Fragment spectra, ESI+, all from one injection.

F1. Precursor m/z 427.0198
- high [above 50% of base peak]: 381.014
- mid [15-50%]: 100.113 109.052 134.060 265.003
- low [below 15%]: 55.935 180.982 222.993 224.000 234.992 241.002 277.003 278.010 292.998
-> Fragments with one fitting formula: 134.060 C8H8NO+, 100.113 C6H14N+. RT = 4.5 min

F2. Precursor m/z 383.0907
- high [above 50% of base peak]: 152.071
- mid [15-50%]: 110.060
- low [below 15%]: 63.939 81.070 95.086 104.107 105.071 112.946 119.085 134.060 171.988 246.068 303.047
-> Best ion formula, uncertain: C16H19N2O7S+. Another ion of the same compound would help confirm this. RT = 4.8 min.
Fragment ions: 81.070 C6H9+; 110.060 C6H8NO+; 152.071 C8H10NO2+

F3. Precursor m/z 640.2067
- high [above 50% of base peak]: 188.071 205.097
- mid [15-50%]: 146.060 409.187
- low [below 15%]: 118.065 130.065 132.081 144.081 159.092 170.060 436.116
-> Fragments with one fitting formula: 144.081 C10H10N+. RT = 4.8 min

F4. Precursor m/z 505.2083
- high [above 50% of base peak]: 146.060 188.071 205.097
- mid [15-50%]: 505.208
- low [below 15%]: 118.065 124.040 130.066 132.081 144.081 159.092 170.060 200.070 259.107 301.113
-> C27H29N4O6+; most likely C27H28N4O6 as [M+H]+. No structure assigned. RT = 4.9 min.
Fragment ions: 118.065 C8H8N+; 132.081 C9H10N+; 144.081 C10H10N+; 146.060 C9H8NO+; 159.092 C10H11N2+; 170.060 C11H8NO+; 188.071 C11H10NO2+; 205.097 C11H13N2O2+; 505.208 C27H29N4O6+ (precursor)
Structure candidates for C27H28N4O6 [M+H]+, most likely first: O=C(CCCC(=O)NC(Cc1c[nH]c2ccccc12)C(=O)O)NC(Cc1c[nH]c2ccccc12)C(=O)O (in silico) 13%; bis[(2S)-2-amino-3-(1H-indol-3-yl)propanoyl] pentanedioate, NC(Cc1c[nH]c2ccccc12)C(=O)OC(=O)CCCC(=O)OC(=O)C(N)Cc1c[nH]c2ccccc12 6%; none of these 81%

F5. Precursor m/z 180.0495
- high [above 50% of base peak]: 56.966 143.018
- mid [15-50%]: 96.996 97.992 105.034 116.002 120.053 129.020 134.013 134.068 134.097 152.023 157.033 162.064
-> No confident match or formula. RT = 5.4 min

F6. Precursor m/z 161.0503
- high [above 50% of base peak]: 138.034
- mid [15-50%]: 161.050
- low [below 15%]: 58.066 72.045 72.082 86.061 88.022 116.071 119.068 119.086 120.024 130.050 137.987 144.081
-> Fragments with one fitting formula: 86.061 C4H8NO+, 72.082 C4H10N+, 72.045 C3H6NO+. RT = 5.8 min

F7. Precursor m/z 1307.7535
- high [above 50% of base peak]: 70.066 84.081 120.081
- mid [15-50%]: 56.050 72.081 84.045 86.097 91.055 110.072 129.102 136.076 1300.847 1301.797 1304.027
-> Fragments with one fitting formula: 136.076 C8H10NO+, 120.081 C8H10N+, 110.072 C5H8N3+, 91.055 C7H7+, 86.097 C5H12N+, 84.081 C5H10N+, 84.045 C4H6NO+, 72.081 C4H10N+, 70.066 C4H8N+. Possible markers: 136.076 (tyrosine immonium), 120.081 (phenylalanine immonium), 110.072 (histidine immonium). RT = 5.9 min

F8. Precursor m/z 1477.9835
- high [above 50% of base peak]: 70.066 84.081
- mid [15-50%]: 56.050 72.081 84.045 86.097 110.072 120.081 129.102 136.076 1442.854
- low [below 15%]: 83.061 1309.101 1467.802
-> Fragments with one fitting formula: 136.076 C8H10NO+, 129.102 C6H13N2O+, 120.081 C8H10N+, 110.072 C5H8N3+, 86.097 C5H12N+, 84.081 C5H10N+, 84.045 C4H6NO+, 83.061 C4H7N2+, 72.081 C4H10N+, 70.066 C4H8N+. Possible markers: 136.076 (tyrosine immonium), 120.081 (phenylalanine immonium), 110.072 (histidine immonium). RT = 5.9 min

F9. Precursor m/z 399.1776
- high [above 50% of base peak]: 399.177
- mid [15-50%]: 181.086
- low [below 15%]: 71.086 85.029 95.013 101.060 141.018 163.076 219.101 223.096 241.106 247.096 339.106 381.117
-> Fragments with one fitting formula: 85.029 C4H5O2+. RT = 6.0 min

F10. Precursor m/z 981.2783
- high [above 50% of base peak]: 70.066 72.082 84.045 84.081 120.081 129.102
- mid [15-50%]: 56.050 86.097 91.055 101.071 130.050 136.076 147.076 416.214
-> Fragments with one fitting formula: 147.076 C5H11N2O3+, 136.076 C8H10NO+, 130.050 C5H8NO3+, 129.102 C6H13N2O+, 120.081 C8H10N+, 101.071 C4H9N2O+, 91.055 C7H7+, 86.097 C5H12N+, 84.081 C5H10N+, 84.045 C4H6NO+, 72.082 C4H10N+, 70.066 C4H8N+. Possible markers: 136.076 (tyrosine immonium), 120.081 (phenylalanine immonium), 91.055 (benzyl or tropylium). RT = 6.9 min

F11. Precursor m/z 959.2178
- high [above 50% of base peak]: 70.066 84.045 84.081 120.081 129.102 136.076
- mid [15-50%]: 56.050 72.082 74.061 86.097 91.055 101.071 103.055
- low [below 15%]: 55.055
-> Fragments with one fitting formula: 136.076 C8H10NO+, 129.102 C6H13N2O+, 120.081 C8H10N+, 103.055 C8H7+, 101.071 C4H9N2O+, 91.055 C7H7+, 86.097 C5H12N+, 84.081 C5H10N+, 84.045 C4H6NO+, 74.061 C3H8NO+, 72.082 C4H10N+, 70.066 C4H8N+. Possible markers: 136.076 (tyrosine immonium), 120.081 (phenylalanine immonium), 91.055 (benzyl or tropylium). RT = 7.9 min

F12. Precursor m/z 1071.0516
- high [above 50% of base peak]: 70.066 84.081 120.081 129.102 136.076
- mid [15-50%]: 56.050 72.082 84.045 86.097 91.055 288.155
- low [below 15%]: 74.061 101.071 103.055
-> Fragments with one fitting formula: 136.076 C8H10NO+, 129.102 C6H13N2O+, 120.081 C8H10N+, 103.055 C8H7+, 101.071 C4H9N2O+, 91.055 C7H7+, 86.097 C5H12N+, 84.081 C5H10N+, 84.045 C4H6NO+, 74.061 C3H8NO+, 72.082 C4H10N+, 70.066 C4H8N+. Possible markers: 136.076 (tyrosine immonium), 120.081 (phenylalanine immonium), 91.055 (benzyl or tropylium). RT = 7.9 min

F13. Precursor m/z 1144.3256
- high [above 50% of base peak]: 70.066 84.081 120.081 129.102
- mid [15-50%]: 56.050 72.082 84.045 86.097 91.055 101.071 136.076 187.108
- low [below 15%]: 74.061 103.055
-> Fragments with one fitting formula: 136.076 C8H10NO+, 129.102 C6H13N2O+, 120.081 C8H10N+, 103.055 C8H7+, 101.071 C4H9N2O+, 91.055 C7H7+, 86.097 C5H12N+, 84.081 C5H10N+, 84.045 C4H6NO+, 74.061 C3H8NO+, 72.082 C4H10N+, 70.066 C4H8N+. Possible markers: 136.076 (tyrosine immonium), 120.081 (phenylalanine immonium), 91.055 (benzyl or tropylium). RT = 7.9 min

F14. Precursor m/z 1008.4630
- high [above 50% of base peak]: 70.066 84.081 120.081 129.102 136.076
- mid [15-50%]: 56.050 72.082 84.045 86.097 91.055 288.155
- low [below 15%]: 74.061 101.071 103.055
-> Fragments with one fitting formula: 136.076 C8H10NO+, 129.102 C6H13N2O+, 120.081 C8H10N+, 103.055 C8H7+, 101.071 C4H9N2O+, 91.055 C7H7+, 86.097 C5H12N+, 84.081 C5H10N+, 84.045 C4H6NO+, 74.061 C3H8NO+, 72.082 C4H10N+, 70.066 C4H8N+. Possible markers: 136.076 (tyrosine immonium), 120.081 (phenylalanine immonium), 91.055 (benzyl or tropylium). RT = 8.0 min

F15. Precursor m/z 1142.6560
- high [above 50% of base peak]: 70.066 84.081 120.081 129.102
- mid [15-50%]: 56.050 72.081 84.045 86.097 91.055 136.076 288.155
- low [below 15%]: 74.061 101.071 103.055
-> Fragments with one fitting formula: 136.076 C8H10NO+, 129.102 C6H13N2O+, 120.081 C8H10N+, 103.055 C8H7+, 101.071 C4H9N2O+, 91.055 C7H7+, 86.097 C5H12N+, 84.081 C5H10N+, 84.045 C4H6NO+, 74.061 C3H8NO+, 72.081 C4H10N+, 70.066 C4H8N+. Possible markers: 136.076 (tyrosine immonium), 120.081 (phenylalanine immonium), 91.055 (benzyl or tropylium). RT = 8.2 min

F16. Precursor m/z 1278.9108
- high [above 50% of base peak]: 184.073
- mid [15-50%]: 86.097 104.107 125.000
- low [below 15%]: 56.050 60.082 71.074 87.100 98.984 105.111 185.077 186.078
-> Fragments with one fitting formula: 104.107 C5H14NO+, 86.097 C5H12N+. Possible markers: 104.107 (choline). RT = 10.9 min

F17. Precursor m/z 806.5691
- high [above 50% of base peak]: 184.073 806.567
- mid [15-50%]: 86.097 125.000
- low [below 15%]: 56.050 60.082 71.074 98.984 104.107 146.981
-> Fragments with one fitting formula: 86.097 C5H12N+, 60.082 C3H10N+. RT = 11.9 min

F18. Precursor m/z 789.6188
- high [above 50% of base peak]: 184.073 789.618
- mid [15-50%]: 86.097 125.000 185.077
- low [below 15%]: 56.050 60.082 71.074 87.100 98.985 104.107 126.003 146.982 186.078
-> Probably PC 36:1, C44H86NO8P, as [M+H]+. What was isolated is the M+1 isotope of that ion. RT = 15.4 min

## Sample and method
Organism or sample type: Homo sapiens
Study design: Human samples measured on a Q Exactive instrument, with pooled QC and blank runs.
Method: Q Exactive
Project: data grenoble-08-06-2020-blabla
